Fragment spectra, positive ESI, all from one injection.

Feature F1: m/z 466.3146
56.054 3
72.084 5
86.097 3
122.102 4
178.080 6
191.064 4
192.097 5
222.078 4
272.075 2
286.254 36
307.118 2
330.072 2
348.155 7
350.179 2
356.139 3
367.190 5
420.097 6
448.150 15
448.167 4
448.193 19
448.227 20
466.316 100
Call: Best ion formula, uncertain: C26H44NO6+. RT = 853 s

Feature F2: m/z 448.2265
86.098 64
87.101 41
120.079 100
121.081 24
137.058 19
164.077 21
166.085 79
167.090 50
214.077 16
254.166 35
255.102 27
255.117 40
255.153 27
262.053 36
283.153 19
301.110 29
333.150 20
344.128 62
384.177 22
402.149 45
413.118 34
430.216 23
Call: Best ion formula, uncertain: C22H31N4O6+. The selected precursor is its M+1 isotope peak. Confidence 0.73. RT = 853 s

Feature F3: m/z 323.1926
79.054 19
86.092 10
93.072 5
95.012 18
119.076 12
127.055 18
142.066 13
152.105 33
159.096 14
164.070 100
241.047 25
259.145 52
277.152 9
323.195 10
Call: Fragments with one fitting formula: 79.054 C6H7+. Formula: undetermined. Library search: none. RT = 853 s

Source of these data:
Source given for the study: vinegar
MS platform: Agilent 5977B,  TripleTOF5600
Material: commercial vinegar
Title: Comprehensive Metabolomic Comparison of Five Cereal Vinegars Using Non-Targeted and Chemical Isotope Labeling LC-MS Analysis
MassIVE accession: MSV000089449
